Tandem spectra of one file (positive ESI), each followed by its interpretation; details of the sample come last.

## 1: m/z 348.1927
peak(50.9915, 13);
peak(82.9447, 19);
peak(83.0851, 16) "C6H11+";
peak(109.1012, 24) "C8H13+";
peak(120.0808, 84) "C8H10N+";
peak(125.8304, 14);
peak(149.0610, 17);
peak(166.0871, 60) "C9H12NO2+";
peak(212.8003, 15);
peak(327.9213, 18);
peak(348.1938, 100) "C18H26N3O4+ (precursor)"
Assignment: Tentative composition C18H26N3O4+. It comes off at 4.6 min.

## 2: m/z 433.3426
peak(84.0809, 100) "C5H10N+";
peak(89.0598, 11);
peak(119.0853, 4);
peak(129.1014, 3);
peak(130.0864, 15) "C6H12NO2+";
peak(133.0861, 6);
peak(147.1130, 6) "C6H15N2O2+";
peak(213.1272, 3);
peak(240.2326, 12) "C15H30NO+";
peak(241.1229, 7);
peak(352.1852, 3);
peak(433.3433, 10) "C26H45N2O3+ (precursor)"
Assignment: Likely the lipid FA 20:4 amide of lysine (C26H44N2O3, [M+H]+). It comes off at 4.4 min.

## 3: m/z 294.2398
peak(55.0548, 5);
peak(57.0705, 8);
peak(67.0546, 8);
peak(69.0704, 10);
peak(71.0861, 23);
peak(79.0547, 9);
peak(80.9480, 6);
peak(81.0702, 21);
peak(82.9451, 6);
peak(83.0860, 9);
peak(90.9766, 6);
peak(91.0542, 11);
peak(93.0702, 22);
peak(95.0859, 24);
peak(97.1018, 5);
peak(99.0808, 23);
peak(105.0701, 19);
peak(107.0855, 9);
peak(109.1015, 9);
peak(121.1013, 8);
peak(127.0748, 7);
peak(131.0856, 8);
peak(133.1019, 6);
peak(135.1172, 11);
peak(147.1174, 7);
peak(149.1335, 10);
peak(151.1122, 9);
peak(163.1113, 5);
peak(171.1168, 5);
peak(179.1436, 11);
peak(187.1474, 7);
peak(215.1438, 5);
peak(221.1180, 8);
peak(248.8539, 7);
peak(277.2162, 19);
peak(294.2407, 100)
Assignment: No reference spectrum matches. No confident formula. Fragments with one fitting formula: 99.0808 C6H11O+, 97.1018 C7H13+, 93.0702 C7H9+, 91.0542 C7H7+, 83.0860 C6H11+, 81.0702 C6H9+, 79.0547 C6H7+, 71.0861 C5H11+, 69.0704 C5H9+, 67.0546 C5H7+, 57.0705 C4H9+, 55.0548 C4H7+. Possible markers: 91.0542 (benzyl or tropylium). It comes off at 4.5 min.

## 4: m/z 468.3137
peak(61.0112, 3);
peak(74.0063, 5) "C2H4NS+";
peak(88.0395, 4) "C3H6NO2+";
peak(89.0057, 22) "C3H5OS+";
peak(89.0597, 6);
peak(114.0376, 4) "C5H8NS+";
peak(117.0368, 3);
peak(120.0115, 100) "C3H6NO2S+";
peak(122.0272, 14) "C3H8NO2S+";
peak(132.0479, 26) "C5H10NOS+";
peak(133.0861, 4);
peak(160.0429, 12) "C6H10NO2S+";
peak(161.0270, 14) "C6H9O3S+";
peak(178.0534, 23) "C6H12NO3S+";
peak(468.3140, 5) "C26H46NO4S+ (precursor)"
Assignment: Tentative composition C26H46NO4S+. It comes off at 4.8 min.

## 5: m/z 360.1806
peak(86.0601, 5);
peak(105.0336, 37) "C7H5O+";
peak(106.0499, 6);
peak(118.0503, 5);
peak(163.0755, 100) "C10H11O2+";
peak(164.0788, 5);
peak(254.2842, 27);
peak(342.3003, 23)
Assignment: Tentatively Di(propylene glycol) dibenzoate, CC(COCC(C)OC(=O)c1ccccc1)OC(=O)c1ccccc1 or a related isomer (C20H22O5, [M+NH4]+). Likely class: Benzene and substituted derivatives. It comes off at 4.6 min.
Possible structures for C20H22O5 [M+NH4]+ (probability): Di(propylene glycol) dibenzoate, CC(COCC(C)OC(=O)c1ccccc1)OC(=O)c1ccccc1 (0.48); 2-(2-benzoyloxypropoxy)propyl benzoate, CC(COC(=O)c1ccccc1)OCC(C)OC(=O)c1ccccc1 (0.20); 2-(1-benzoyloxypropan-2-yloxy)propyl benzoate, CC(COC(=O)c1ccccc1)OC(C)COC(=O)c1ccccc1 (0.11); 3-(3-benzoyloxypropoxy)propyl benzoate, O=C(OCCCOCCCOC(=O)c1ccccc1)c1ccccc1 (0.05); none of these (0.16)

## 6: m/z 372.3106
peak(55.0548, 4) "C4H7+";
peak(57.0704, 4) "C4H9+";
peak(67.0546, 6) "C5H7+";
peak(69.0702, 11) "C5H9+";
peak(73.0287, 12) "C3H5O2+";
peak(81.0702, 13) "C6H9+";
peak(83.0857, 10) "C6H11+";
peak(88.0392, 3);
peak(89.0598, 27);
peak(95.0856, 19) "C7H11+";
peak(97.1014, 9) "C7H13+";
peak(106.0499, 24) "C3H8NO3+";
peak(109.1014, 11) "C8H13+";
peak(111.1170, 5) "C8H15+";
peak(118.0501, 13) "C4H8NO3+";
peak(123.1170, 6) "C9H15+";
peak(133.0859, 17);
peak(266.2842, 47) "C18H36N+";
peak(327.2012, 5);
peak(332.1984, 100);
peak(354.3008, 46) "C21H40NO3+ (H2O lost)";
peak(355.3040, 4);
peak(372.3135, 8) "C21H42NO4+ (precursor)"
Assignment: Composition C21H42NO4+; not identified further. It comes off at 4.6 min.

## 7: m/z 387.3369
peak(69.0702, 6) "C5H9+";
peak(81.0700, 5) "C6H9+";
peak(84.0809, 22) "C5H10N+";
peak(86.0965, 100) "C5H12N+";
peak(87.0441, 7);
peak(89.0598, 48);
peak(91.0544, 6) "C7H7+";
peak(93.0702, 3);
peak(103.1230, 7) "C5H15N2+";
peak(133.0860, 30);
peak(177.1122, 10);
peak(347.2097, 29);
peak(371.2280, 9);
peak(387.3372, 15) "C25H43N2O+ (precursor)"
Assignment: C25H43N2O+; most likely C25H42N2O as [M+H]+. No structure assigned. It comes off at 4.5 min.

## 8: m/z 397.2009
peak(57.0338, 6) "C3H5O+";
peak(57.0704, 33) "C4H9+";
peak(60.0733, 3);
peak(69.0338, 4);
peak(69.0701, 6) "C5H9+";
peak(71.0859, 41) "C5H11+";
peak(75.0443, 19) "C3H7O2+";
peak(85.1014, 9) "C6H13+";
peak(89.0598, 25);
peak(93.0700, 6) "C7H9+";
peak(95.0490, 7) "C6H7O+";
peak(98.9842, 16);
peak(101.0237, 5) "C4H5O3+";
peak(101.0709, 5);
peak(107.0855, 7) "C8H11+";
peak(112.9998, 6);
peak(119.0858, 100) "C9H11+";
peak(121.0649, 28) "C8H9O+";
peak(121.1017, 5) "C9H13+";
peak(129.0548, 5) "C6H9O3+";
peak(133.0647, 22) "C9H9O+";
peak(133.0859, 8);
peak(135.0808, 24) "C9H11O+";
peak(145.0608, 5);
peak(145.1004, 5) "C11H13+";
peak(165.0908, 5) "C10H13O2+";
peak(171.1177, 4) "C13H15+";
peak(207.1020, 10) "C12H15O3+";
peak(271.1548, 9) "C14H23O5+";
peak(397.1953, 6)
Assignment: Tentative composition C24H29O5+. It comes off at 4.7 min.

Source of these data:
Source given for the study: environmental samples
Instrument: Q Exactive
Preparation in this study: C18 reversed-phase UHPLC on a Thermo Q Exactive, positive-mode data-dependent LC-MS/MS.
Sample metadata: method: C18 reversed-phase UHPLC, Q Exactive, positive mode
Study: EMP 500 Metabolomics
Repository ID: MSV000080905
